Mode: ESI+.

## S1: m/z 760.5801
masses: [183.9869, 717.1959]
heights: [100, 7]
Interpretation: Ion formula probably C42H83NO8P+. It comes off at 58.0 min.

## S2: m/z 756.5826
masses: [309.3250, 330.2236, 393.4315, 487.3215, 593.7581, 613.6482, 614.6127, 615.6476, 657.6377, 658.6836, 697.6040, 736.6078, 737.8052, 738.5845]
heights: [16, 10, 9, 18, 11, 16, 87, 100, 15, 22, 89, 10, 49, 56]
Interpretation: Ion formula probably C43H83NO7P+. A better scan would help confirm this. It comes off at 58.0 min.

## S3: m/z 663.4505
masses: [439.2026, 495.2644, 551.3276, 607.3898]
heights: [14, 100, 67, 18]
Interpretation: [M+H]+ of C42H63O4P, probably Tris(2,4-di-tert-butylphenyl)phosphate, CC(C)(C)c1ccc(OP(=O)(Oc2ccc(C(C)(C)C)cc2C(C)(C)C)Oc2ccc(C(C)(C)C)cc2C(C)(C)C)c(C(C)(C)C)c1. Likely class: Organic phosphoric acids and derivatives. Estimated probability 0.80. It comes off at 58.1 min.
Peak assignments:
  607.3898: C38H56O4P+ loss of C4H8
  551.3276: C34H48O4P+
  495.2644: C30H40O4P+
  439.2026: C26H32O4P+
Ranked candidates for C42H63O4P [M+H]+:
  Tris(2,4-di-tert-butylphenyl)phosphate, CC(C)(C)c1ccc(OP(=O)(Oc2ccc(C(C)(C)C)cc2C(C)(C)C)Oc2ccc(C(C)(C)C)cc2C(C)(C)C)c(C(C)(C)C)c1 (80%)
  tris(3,5-ditert-butylphenyl) phosphate, CC(C)(C)c1cc(OP(=O)(Oc2cc(C(C)(C)C)cc(C(C)(C)C)c2)Oc2cc(C(C)(C)C)cc(C(C)(C)C)c2)cc(C(C)(C)C)c1 (4%)
  other (16%)

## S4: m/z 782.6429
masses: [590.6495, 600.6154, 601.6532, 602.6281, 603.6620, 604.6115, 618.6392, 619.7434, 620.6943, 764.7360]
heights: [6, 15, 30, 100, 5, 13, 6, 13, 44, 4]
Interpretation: Ion formula probably C46H88NO8+. A better scan would help confirm this. It comes off at 58.1 min.

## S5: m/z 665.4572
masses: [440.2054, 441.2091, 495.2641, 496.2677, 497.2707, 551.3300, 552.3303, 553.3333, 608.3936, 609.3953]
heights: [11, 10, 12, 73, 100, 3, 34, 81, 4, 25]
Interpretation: Ion formula probably C42H64O4P+. What was isolated is the M+2 isotope of that ion. It comes off at 58.1 min.

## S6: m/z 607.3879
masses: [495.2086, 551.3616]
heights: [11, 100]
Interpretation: C38H56O4P+; most likely C38H55O4P as [M+H]+. No structure assigned. A better scan would help confirm this. Estimated probability 0.75. It comes off at 58.2 min.
Peak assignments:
  551.3616: C35H52O3P+ loss of C3H4O
Ranked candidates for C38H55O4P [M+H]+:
  CC(C)(C)c1ccc(OP(=O)(Oc2ccc(C(C)(C)C)cc2C(C)(C)C)Oc2ccc(C(C)(C)C)cc2C(C)(C)C)cc1 (in silico) (11%)
  (2-tert-butylphenyl) bis(2,4-ditert-butylphenyl) phosphate, CC(C)(C)c1ccc(OP(=O)(Oc2ccccc2C(C)(C)C)Oc2ccc(C(C)(C)C)cc2C(C)(C)C)c(C(C)(C)C)c1 (5%)
  other (84%)

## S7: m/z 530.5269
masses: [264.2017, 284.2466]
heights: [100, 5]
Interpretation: Ion formula probably C36H68NO+. This ion alone may not settle the call. Some main peaks are unassigned, so the spectrum may be mixed. It comes off at 58.3 min.

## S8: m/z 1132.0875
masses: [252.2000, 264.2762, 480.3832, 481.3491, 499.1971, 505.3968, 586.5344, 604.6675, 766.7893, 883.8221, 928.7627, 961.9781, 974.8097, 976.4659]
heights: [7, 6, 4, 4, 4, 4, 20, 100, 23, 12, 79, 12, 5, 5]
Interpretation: The ion is C72H143N2O6+. This ion alone may not settle the call. Some main peaks are unassigned, so the spectrum may be mixed. It comes off at 58.3 min.

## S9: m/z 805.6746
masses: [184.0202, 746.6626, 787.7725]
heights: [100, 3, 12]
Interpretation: Ion formula probably C45H94N2O7P+. A better scan would help confirm this. It comes off at 58.3 min.

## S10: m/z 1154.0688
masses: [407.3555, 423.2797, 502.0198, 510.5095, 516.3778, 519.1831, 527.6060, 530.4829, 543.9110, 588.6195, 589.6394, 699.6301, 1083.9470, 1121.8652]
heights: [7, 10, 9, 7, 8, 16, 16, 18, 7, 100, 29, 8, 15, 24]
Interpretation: The ion is C72H142N2NaO6+. This ion alone may not settle the call. Some main peaks are unassigned, so the spectrum may be mixed. It comes off at 58.3 min.

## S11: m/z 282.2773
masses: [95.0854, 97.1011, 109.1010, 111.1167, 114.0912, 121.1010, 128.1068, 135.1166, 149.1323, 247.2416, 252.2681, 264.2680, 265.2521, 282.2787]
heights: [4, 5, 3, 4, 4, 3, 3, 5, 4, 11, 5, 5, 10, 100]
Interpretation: A weak lead: FA 18:1 amide, C18H35NO, [M+H]+. Estimated probability 0.50. It comes off at 58.4 min.
Peak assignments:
  282.2787: C18H36NO+ (precursor)
  265.2521: C18H33O+ loss of NH3
  264.2680: C18H34N+ loss of H2O
  252.2681: C17H34N+ loss of CH2O
  247.2416: C18H31+ loss of H2O + NH3
  149.1323: C11H17+
  135.1166: C10H15+
  128.1068: C7H14NO+
  121.1010: C9H13+
  114.0912: C6H12NO+
  111.1167: C8H15+
  109.1010: C8H13+
  97.1011: C7H13+
  95.0854: C7H11+

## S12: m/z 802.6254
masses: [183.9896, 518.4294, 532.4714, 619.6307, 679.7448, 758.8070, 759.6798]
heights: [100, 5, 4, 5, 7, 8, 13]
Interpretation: Ion formula probably C45H89NO8P+. A better scan would help confirm this. Some main peaks are unassigned, so the spectrum may be mixed. It comes off at 58.4 min.

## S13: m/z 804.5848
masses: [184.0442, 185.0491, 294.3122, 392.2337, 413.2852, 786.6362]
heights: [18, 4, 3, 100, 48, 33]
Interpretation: Ion formula probably C47H83NO7P+. A better scan would help confirm this. Estimated probability 0.83. It comes off at 58.4 min.
Peak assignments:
  413.2852: C30H37O+
  392.2337: C22H35NO3P+

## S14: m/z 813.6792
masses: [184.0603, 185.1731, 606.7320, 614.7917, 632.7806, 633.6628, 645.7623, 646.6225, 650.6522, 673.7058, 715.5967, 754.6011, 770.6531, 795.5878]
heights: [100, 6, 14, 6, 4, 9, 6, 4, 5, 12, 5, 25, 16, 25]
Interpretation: Ion formula probably C47H94N2O6P+. This ion alone may not settle the call. It comes off at 58.6 min.

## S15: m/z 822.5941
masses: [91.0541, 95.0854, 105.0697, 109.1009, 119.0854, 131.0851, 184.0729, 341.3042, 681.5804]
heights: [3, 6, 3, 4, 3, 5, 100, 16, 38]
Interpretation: Ion formula probably C47H85NO8P+. Estimated probability 0.80. It comes off at 58.6 min.
Peak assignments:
  681.5804: C45H77O4+
  341.3042: C21H41O3+
  184.0729: C5H15NO4P+
  131.0851: C10H11+
  95.0854: C7H11+

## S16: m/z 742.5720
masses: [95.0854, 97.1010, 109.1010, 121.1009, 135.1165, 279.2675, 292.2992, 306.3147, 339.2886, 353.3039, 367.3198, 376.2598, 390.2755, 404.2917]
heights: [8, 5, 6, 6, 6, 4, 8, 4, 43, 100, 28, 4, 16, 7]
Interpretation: Ion formula probably C42H81NO7P+. It comes off at 58.6 min.
Peak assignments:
  404.2917: C21H43NO4P+
  390.2755: C20H41NO4P+
  376.2598: C19H39NO4P+
  367.3198: C23H43O3+
  353.3039: C22H41O3+
  339.2886: C21H39O3+
  292.2992: C20H38N+
  135.1165: C10H15+
  121.1009: C9H13+
  109.1010: C8H13+
  97.1010: C7H13+
  95.0854: C7H11+

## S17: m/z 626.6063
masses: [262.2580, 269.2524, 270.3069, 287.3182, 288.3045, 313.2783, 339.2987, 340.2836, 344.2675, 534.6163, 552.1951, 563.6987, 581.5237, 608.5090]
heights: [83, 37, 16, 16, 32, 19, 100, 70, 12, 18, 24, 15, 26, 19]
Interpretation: Ion formula probably C39H80NO4+. It comes off at 58.6 min.

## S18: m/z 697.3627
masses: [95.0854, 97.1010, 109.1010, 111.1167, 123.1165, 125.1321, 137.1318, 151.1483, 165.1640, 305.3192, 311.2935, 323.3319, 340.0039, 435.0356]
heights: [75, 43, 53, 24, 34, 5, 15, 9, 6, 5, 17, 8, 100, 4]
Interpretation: Fragments with one fitting formula: 165.1640 C12H21+, 151.1483 C11H19+, 137.1318 C10H17+, 125.1321 C9H17+, 123.1165 C9H15+, 111.1167 C8H15+, 109.1010 C8H13+, 97.1010 C7H13+, 95.0854 C7H11+. It comes off at 58.7 min.

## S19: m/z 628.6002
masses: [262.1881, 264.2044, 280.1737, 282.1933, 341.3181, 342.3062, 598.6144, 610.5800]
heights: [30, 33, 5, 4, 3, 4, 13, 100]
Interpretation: The ion is C42H78NO2+. A better scan would help confirm this. Some main peaks are unassigned, so the spectrum may be mixed. It comes off at 58.7 min.

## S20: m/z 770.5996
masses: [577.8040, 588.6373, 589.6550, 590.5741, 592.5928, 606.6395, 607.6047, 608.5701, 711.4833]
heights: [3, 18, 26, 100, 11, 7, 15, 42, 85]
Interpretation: Ion formula probably C42H86NNaO7P+. A better scan would help confirm this. Estimated probability 0.79. It comes off at 58.8 min.

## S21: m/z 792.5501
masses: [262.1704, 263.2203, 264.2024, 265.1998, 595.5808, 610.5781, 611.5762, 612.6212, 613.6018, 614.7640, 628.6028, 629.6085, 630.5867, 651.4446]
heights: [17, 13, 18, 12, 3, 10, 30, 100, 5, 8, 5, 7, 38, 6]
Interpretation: Ion formula probably C45H79NO8P+. It comes off at 58.8 min.

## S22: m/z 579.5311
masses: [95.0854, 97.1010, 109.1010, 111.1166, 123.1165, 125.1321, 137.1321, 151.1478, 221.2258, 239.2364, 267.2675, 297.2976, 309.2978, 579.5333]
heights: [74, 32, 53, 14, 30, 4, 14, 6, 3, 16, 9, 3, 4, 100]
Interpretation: Ion formula probably C37H71O4+. It comes off at 58.9 min.
Peak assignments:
  579.5333: C37H71O4+ (precursor)
  267.2675: C18H35O+
  239.2364: C16H31O+
  221.2258: C16H29+
  151.1478: C11H19+
  137.1321: C10H17+
  125.1321: C9H17+
  123.1165: C9H15+
  111.1166: C8H15+
  109.1010: C8H13+
  97.1010: C7H13+
  95.0854: C7H11+

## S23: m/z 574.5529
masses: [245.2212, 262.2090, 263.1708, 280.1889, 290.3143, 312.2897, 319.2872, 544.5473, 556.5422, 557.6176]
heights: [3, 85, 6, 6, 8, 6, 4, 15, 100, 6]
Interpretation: The ion is C38H72NO2+. A better scan would help confirm this. It comes off at 58.9 min.

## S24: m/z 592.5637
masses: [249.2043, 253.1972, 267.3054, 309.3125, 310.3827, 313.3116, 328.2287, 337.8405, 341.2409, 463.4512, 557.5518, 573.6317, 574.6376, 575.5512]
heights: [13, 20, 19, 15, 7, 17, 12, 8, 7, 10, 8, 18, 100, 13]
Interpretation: The ion is C38H74NO3+. A better scan would help confirm this. It comes off at 59.0 min.

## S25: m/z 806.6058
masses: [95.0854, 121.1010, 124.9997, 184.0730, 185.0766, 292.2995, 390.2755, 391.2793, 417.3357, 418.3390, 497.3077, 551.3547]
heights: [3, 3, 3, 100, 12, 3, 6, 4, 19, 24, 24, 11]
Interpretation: Ion formula probably C47H85NO7P+. A better scan would help confirm this. Estimated probability 0.79. It comes off at 59.0 min.
Peak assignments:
  417.3357: C27H45O3+
  390.2755: C20H41NO4P+
  184.0730: C5H15NO4P+

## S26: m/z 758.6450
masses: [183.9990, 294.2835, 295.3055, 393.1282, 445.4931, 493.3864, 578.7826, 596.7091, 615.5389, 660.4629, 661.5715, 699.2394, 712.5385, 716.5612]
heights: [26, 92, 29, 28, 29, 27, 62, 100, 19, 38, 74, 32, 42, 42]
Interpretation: The ion is C44H88NO8+. A better scan would help confirm this. It comes off at 59.0 min.

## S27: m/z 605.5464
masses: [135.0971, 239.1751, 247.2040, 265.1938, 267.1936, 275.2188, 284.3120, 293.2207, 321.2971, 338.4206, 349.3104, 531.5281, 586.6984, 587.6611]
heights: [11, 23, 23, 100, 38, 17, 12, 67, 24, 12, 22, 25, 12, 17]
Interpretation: The ion is C39H73O4+. A better scan would help confirm this. It comes off at 59.1 min.

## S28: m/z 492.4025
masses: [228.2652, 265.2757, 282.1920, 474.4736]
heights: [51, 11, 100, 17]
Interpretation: Ion formula probably C30H54NO4+. A better scan would help confirm this. Some main peaks are unassigned, so the spectrum may be mixed. It comes off at 59.1 min.

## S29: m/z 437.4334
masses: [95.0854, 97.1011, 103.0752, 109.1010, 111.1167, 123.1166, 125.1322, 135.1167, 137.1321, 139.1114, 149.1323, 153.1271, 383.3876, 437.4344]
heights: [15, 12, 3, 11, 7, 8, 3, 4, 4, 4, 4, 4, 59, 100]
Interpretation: Ion formula probably C29H57O2+. This ion alone may not settle the call. Estimated probability 0.63. It comes off at 59.1 min.
Peak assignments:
  437.4344: C29H57O2+ (precursor)
  383.3876: C25H51O2+ loss of C4H6
  153.1271: C10H17O+
  149.1323: C11H17+
  139.1114: C9H15O+
  137.1321: C10H17+
  135.1167: C10H15+
  125.1322: C9H17+
  123.1166: C9H15+
  111.1167: C8H15+
  109.1010: C8H13+
  103.0752: C5H11O2+
  97.1011: C7H13+
  95.0854: C7H11+

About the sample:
Organism: Mus musculus
Acquired on: LTQ Orbitrap Velos
Run details: extract: MPLEx chloroform/methanol, lipid phase; time: 6 days; strain: C57BL/6J; treatment: wild-type West Nile virus; material: brain cortex; method: LC-MS/MS lipidomics, positive mode, C18 150 mm
Title: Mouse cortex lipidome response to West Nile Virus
